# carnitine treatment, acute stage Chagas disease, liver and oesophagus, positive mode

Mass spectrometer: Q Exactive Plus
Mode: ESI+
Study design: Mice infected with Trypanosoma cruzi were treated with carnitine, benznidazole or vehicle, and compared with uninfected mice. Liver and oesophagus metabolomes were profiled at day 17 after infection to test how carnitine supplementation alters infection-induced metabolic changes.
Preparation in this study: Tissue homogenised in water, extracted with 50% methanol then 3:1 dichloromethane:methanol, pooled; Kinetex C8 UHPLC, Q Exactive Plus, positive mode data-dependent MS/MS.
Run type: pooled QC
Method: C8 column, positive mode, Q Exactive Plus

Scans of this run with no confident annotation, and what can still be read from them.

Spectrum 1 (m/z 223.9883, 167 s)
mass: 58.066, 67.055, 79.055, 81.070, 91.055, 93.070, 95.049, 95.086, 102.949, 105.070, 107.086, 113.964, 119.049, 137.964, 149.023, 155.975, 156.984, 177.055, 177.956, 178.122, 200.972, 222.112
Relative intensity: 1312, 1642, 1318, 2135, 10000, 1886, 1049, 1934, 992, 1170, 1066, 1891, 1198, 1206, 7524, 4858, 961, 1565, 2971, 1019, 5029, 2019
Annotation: Likely inorganic or metal-containing ion. This scan alone may not settle the call.

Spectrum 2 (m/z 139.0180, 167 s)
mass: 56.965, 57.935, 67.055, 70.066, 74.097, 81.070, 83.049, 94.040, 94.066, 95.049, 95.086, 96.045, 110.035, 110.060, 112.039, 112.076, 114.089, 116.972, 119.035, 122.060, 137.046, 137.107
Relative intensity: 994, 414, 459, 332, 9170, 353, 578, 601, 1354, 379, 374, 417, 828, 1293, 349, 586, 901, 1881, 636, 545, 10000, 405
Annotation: Unassigned.

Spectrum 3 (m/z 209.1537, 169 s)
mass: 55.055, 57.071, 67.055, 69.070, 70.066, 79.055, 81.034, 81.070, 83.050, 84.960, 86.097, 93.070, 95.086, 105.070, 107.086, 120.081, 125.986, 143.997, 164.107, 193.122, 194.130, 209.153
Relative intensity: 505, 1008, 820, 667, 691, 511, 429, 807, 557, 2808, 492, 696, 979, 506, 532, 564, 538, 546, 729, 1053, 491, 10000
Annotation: Fragments with one fitting formula: 107.086 C8H11+, 105.070 C8H9+, 95.086 C7H11+, 93.070 C7H9+, 86.097 C5H12N+, 83.050 C5H7O+, 81.070 C6H9+, 81.034 C5H5O+, 79.055 C6H7+, 69.070 C5H9+, 67.055 C5H7+, 57.071 C4H9+. Commonly read as 86.097 (leucine or isoleucine immonium), though other structures fit.

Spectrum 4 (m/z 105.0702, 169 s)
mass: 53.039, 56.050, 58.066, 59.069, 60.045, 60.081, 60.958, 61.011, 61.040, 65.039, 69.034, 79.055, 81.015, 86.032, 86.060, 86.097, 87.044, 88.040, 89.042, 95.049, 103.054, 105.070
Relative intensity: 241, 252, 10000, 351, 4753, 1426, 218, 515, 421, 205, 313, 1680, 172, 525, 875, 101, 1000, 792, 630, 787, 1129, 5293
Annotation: Best ion formula, uncertain: C8H9+. This scan alone may not settle the call.

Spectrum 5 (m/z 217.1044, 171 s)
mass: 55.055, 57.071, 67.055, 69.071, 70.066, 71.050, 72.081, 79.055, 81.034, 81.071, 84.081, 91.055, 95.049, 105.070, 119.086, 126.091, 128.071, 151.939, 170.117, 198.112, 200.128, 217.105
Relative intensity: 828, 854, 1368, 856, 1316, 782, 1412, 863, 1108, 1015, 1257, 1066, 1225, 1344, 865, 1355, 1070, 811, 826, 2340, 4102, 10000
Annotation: Fragments with one fitting formula: 126.091 C7H12NO+, 119.086 C9H11+, 105.070 C8H9+, 91.055 C7H7+, 84.081 C5H10N+, 81.071 C6H9+, 79.055 C6H7+. Commonly read as 91.055 (benzyl or tropylium), 84.081 (lysine or pipecolate immonium), though other structures fit.

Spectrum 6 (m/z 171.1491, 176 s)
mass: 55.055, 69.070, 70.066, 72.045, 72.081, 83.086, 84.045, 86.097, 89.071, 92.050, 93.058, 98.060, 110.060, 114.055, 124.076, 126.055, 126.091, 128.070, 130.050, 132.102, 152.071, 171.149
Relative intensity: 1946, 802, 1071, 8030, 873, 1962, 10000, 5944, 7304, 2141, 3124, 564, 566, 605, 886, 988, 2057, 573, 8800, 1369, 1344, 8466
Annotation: Best ion formula, uncertain: C9H19N2O+.
Peak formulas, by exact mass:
- 171.149 precursor
- 126.091 C7H12NO+ (loss of C2H7N)
- 98.060 C5H8NO+ (loss of C4H11N)
- 93.058 C6H7N+•
- 92.050 C6H6N+ (loss of C3H13NO)
- 89.071 C3H9N2O+ (loss of C6H10)
- 86.097 C5H12N+ (loss of C4H7NO)
- 84.045 C4H6NO+ (loss of C5H13N)
- 83.086 C6H11+ (loss of C3H8N2O)
- 72.081 C4H10N+ (loss of C5H9NO)
- 72.045 C3H6NO+ (loss of C6H13N)
- 70.066 C4H8N+
- 69.070 C5H9+
- 55.055 C4H7+

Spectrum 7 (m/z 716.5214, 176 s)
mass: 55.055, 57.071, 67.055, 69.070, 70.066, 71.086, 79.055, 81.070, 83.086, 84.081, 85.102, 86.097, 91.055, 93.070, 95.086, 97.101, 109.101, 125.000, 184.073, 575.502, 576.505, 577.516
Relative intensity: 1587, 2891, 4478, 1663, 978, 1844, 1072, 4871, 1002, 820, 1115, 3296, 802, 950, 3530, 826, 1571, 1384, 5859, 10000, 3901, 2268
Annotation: Ion formula C39H75NO8P+; adduct and structure open. Class: Glycerophospholipids.
Peak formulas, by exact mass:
- 184.073 C5H15NO4P+
- 125.000 C2H6O4P+
- 109.101 C8H13+
- 97.101 C7H13+
- 95.086 C7H11+
- 93.070 C7H9+
- 91.055 C7H7+
- 86.097 C5H12N+
- 85.102 C6H13+
- 84.081 C5H10N+
- 83.086 C6H11+
- 81.070 C6H9+
- 79.055 C6H7+
- 71.086 C5H11+
- 70.066 C4H8N+
- 69.070 C5H9+
- 67.055 C5H7+
- 57.071 C4H9+
- 55.055 C4H7+

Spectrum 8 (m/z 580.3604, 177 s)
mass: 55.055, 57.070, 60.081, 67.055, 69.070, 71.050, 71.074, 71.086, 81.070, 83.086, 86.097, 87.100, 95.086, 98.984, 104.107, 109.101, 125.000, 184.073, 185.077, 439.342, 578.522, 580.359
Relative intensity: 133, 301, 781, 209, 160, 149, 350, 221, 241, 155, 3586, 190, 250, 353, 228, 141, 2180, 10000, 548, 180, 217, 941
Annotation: Ion C28H55NO9P+, likely [M+H]+ of C28H54NO9P; structure open. Class: Glycerophospholipids.
Peak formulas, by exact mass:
- 580.359 precursor
- 184.073 C5H15NO4P+
- 125.000 C2H6O4P+
- 86.097 C5H12N+
- 60.081 C3H10N+

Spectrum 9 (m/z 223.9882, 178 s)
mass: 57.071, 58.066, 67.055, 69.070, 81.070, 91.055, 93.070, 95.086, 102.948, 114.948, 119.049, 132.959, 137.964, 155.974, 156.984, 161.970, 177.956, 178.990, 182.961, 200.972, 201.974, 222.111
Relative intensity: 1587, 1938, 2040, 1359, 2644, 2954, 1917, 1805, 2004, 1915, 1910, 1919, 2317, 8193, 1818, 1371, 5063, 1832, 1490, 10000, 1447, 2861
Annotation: Likely inorganic or metal-containing ion. This scan alone may not settle the call.

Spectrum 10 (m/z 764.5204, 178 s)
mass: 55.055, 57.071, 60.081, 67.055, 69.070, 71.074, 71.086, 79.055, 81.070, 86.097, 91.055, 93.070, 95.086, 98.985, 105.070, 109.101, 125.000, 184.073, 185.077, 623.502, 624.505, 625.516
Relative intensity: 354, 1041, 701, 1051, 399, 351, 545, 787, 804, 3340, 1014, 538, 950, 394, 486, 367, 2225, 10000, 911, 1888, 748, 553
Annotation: Best ion formula, uncertain: C43H75NO8P+. Class: Glycerophospholipids.
Peak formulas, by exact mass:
- 184.073 C5H15NO4P+
- 125.000 C2H6O4P+
- 105.070 C8H9+
- 95.086 C7H11+
- 93.070 C7H9+
- 91.055 C7H7+
- 86.097 C5H12N+
- 81.070 C6H9+
- 79.055 C6H7+
- 71.086 C5H11+
- 67.055 C5H7+
- 60.081 C3H10N+
- 57.071 C4H9+

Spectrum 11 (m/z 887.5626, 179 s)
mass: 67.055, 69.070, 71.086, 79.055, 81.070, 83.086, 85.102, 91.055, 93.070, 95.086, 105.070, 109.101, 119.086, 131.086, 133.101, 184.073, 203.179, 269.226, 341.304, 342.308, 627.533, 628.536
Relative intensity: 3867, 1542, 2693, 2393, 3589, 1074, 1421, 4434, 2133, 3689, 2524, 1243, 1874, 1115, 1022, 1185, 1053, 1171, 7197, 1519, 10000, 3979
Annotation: Best ion formula, uncertain: C47H84O13P+.
Peak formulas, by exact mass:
- 203.179 C15H23+
- 184.073 C9H12O4+•
- 133.101 C10H13+
- 131.086 C10H11+
- 119.086 C9H11+
- 109.101 C8H13+
- 105.070 C8H9+
- 95.086 C7H11+
- 93.070 C7H9+
- 91.055 C7H7+
- 85.102 C6H13+
- 83.086 C6H11+
- 81.070 C6H9+
- 79.055 C6H7+
- 71.086 C5H11+
- 69.070 C5H9+
- 67.055 C5H7+

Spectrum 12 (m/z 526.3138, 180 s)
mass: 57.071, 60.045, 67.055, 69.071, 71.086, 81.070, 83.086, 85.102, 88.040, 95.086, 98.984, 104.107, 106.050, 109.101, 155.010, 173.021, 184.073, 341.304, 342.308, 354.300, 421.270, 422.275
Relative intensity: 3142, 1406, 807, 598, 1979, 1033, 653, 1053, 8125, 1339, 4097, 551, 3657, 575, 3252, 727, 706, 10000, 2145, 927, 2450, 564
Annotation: Ion formula C24H49NO9P+; adduct and structure open. Class: Glycerophospholipids.
Peak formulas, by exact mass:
- 354.300 C21H40NO3+
- 184.073 C5H15NO4P+
- 173.021 C3H10O6P+
- 155.010 C3H8O5P+
- 109.101 C8H13+
- 106.050 C3H8NO3+
- 104.107 C5H14NO+
- 98.984 H4O4P+
- 95.086 C7H11+
- 88.040 C3H6NO2+
- 85.102 C6H13+
- 83.086 C6H11+
- 81.070 C6H9+
- 71.086 C5H11+
- 69.071 C5H9+
- 67.055 C5H7+
- 60.045 C2H6NO+
- 57.071 C4H9+

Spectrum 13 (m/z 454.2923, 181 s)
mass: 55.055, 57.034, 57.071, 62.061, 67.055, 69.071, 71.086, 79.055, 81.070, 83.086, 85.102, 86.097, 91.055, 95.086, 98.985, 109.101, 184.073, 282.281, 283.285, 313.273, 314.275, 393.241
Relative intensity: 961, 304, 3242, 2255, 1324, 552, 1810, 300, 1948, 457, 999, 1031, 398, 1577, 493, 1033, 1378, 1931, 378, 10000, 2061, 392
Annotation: Ion formula C21H45NO7P+; adduct and structure open. Class: Glycerophospholipids.
Peak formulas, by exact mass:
- 184.073 C5H15NO4P+
- 109.101 C8H13+
- 98.985 H4O4P+
- 95.086 C7H11+
- 86.097 C5H12N+
- 85.102 C6H13+
- 83.086 C6H11+
- 81.070 C6H9+
- 71.086 C5H11+
- 69.071 C5H9+
- 67.055 C5H7+
- 62.061 C2H8NO+
- 57.071 C4H9+
- 55.055 C4H7+

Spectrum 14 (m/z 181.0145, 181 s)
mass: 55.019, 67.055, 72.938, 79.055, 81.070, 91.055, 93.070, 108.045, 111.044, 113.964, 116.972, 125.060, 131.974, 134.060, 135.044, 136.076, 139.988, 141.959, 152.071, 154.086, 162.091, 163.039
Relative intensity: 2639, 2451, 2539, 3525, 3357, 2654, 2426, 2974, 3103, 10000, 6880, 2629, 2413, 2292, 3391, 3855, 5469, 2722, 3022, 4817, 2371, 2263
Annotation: Unknown.

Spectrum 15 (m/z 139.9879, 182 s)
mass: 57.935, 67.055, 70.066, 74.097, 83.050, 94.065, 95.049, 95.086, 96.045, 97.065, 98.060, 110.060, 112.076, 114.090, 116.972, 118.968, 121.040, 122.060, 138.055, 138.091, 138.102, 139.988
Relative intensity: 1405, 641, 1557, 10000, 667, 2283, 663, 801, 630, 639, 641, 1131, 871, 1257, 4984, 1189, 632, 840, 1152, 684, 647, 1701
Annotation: Likely inorganic or metal-containing ion. This scan alone may not settle the call.

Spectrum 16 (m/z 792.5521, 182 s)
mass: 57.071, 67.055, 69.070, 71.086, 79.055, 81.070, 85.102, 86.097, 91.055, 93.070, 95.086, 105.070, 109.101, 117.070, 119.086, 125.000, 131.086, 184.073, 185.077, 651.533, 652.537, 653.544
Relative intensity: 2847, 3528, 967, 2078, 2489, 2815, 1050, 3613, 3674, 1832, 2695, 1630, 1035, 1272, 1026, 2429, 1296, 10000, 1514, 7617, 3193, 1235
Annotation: Best ion formula, uncertain: C45H79NO8P+. Class: Glycerophospholipids.
Peak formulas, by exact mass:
- 184.073 C5H15NO4P+
- 131.086 C10H11+
- 125.000 C2H6O4P+
- 119.086 C9H11+
- 117.070 C9H9+
- 109.101 C8H13+
- 105.070 C8H9+
- 95.086 C7H11+
- 93.070 C7H9+
- 91.055 C7H7+
- 86.097 C5H12N+
- 85.102 C6H13+
- 81.070 C6H9+
- 79.055 C6H7+
- 71.086 C5H11+
- 69.070 C5H9+
- 67.055 C5H7+
- 57.071 C4H9+

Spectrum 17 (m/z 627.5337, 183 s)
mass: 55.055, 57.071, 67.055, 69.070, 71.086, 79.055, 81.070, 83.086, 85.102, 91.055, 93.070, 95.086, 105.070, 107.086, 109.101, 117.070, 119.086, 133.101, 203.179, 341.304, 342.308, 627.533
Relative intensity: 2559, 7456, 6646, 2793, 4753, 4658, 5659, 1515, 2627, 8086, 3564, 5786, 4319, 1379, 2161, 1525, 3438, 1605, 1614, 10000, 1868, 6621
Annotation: Best ion formula, uncertain: C41H71O4+.
Peak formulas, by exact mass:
- 627.533 precursor
- 203.179 C15H23+
- 133.101 C10H13+
- 119.086 C9H11+
- 117.070 C9H9+
- 109.101 C8H13+
- 107.086 C8H11+
- 105.070 C8H9+
- 95.086 C7H11+
- 93.070 C7H9+
- 91.055 C7H7+
- 85.102 C6H13+
- 83.086 C6H11+
- 81.070 C6H9+
- 79.055 C6H7+
- 71.086 C5H11+
- 69.070 C5H9+
- 67.055 C5H7+
- 57.071 C4H9+
- 55.055 C4H7+

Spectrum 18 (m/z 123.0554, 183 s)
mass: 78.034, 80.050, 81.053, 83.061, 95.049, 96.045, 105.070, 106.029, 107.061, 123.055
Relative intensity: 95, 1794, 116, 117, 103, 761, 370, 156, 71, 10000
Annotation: Tentatively Nicotinamide, NC(=O)c1cccnc1 (C6H6N2O, [M+H]+).
Candidates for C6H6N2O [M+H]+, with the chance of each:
- Nicotinamide, NC(=O)c1cccnc1, p=0.61
- none of these, p=0.39
Peak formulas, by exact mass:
- 123.055 precursor
- 106.029 C6H4NO+ (loss of NH3)
- 96.045 C5H6NO+ (loss of HCN)
- 80.050 C5H6N+ (loss of HNCO)
- 78.034 C5H4N+ (loss of CH3NO)

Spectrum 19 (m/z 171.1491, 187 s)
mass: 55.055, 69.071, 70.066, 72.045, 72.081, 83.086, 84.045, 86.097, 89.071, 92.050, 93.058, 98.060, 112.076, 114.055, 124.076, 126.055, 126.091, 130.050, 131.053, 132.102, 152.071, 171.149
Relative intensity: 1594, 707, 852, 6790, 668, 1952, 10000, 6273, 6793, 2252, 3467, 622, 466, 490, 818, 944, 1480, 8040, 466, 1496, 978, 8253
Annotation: Best ion formula, uncertain: C9H19N2O+.
Peak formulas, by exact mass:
- 171.149 precursor
- 126.091 C7H12NO+ (loss of C2H7N)
- 112.076 C6H10NO+ (loss of C3H9N)
- 98.060 C5H8NO+ (loss of C4H11N)
- 93.058 C6H7N+•
- 92.050 C6H6N+ (loss of C3H13NO)
- 89.071 C3H9N2O+ (loss of C6H10)
- 86.097 C5H12N+ (loss of C4H7NO)
- 84.045 C4H6NO+ (loss of C5H13N)
- 83.086 C6H11+ (loss of C3H8N2O)
- 72.081 C4H10N+ (loss of C5H9NO)
- 72.045 C3H6NO+ (loss of C6H13N)
- 70.066 C4H8N+
- 69.071 C5H9+
- 55.055 C4H7+

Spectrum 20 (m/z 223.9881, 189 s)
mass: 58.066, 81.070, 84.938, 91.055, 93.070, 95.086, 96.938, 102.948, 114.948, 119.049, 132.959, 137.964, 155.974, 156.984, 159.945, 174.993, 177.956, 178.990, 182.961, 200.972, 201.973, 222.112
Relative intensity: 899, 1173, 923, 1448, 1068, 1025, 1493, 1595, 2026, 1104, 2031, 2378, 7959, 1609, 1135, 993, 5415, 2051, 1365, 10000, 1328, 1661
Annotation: Likely inorganic or metal-containing ion.

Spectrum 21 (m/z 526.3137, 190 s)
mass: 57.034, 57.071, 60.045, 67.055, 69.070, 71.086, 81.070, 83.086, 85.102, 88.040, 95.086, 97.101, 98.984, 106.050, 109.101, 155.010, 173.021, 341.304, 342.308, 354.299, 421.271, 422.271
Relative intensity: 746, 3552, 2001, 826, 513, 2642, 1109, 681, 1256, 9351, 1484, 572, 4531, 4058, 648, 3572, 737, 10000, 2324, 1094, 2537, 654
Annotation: Ion formula C24H49NO9P+; adduct and structure open. Class: Glycerophospholipids.
Peak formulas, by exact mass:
- 421.271 C21H42O6P+
- 173.021 C3H10O6P+
- 155.010 C3H8O5P+
- 109.101 C8H13+
- 106.050 C3H8NO3+
- 98.984 H4O4P+
- 97.101 C7H13+
- 95.086 C7H11+
- 88.040 C3H6NO2+
- 85.102 C6H13+
- 83.086 C6H11+
- 81.070 C6H9+
- 71.086 C5H11+
- 69.070 C5H9+
- 67.055 C5H7+
- 60.045 C2H6NO+
- 57.071 C4H9+
- 57.034 C3H5O+

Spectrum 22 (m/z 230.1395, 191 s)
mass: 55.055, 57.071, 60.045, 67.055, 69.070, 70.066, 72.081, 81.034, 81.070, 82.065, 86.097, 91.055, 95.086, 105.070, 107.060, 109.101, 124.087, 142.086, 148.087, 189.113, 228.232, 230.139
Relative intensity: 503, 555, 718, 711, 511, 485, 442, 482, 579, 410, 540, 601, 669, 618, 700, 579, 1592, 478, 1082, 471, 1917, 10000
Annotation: Best ion formula, uncertain: C12H16N5+. This scan alone may not settle the call.
Peak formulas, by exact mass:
- 230.139 precursor
- 189.113 C10H13N4+ (loss of C2H3N)
- 148.087 C8H10N3+ (loss of C4H6N2)
- 124.087 C6H10N3+
- 109.101 C8H13+
- 107.060 C6H7N2+
- 105.070 C8H9+
- 95.086 C7H11+
- 91.055 C7H7+
- 86.097 C5H12N+
- 82.065 C5H8N+
- 81.070 C6H9+
- 72.081 C4H10N+
- 70.066 C4H8N+
- 69.070 C5H9+
- 67.055 C5H7+
- 57.071 C4H9+
- 55.055 C4H7+
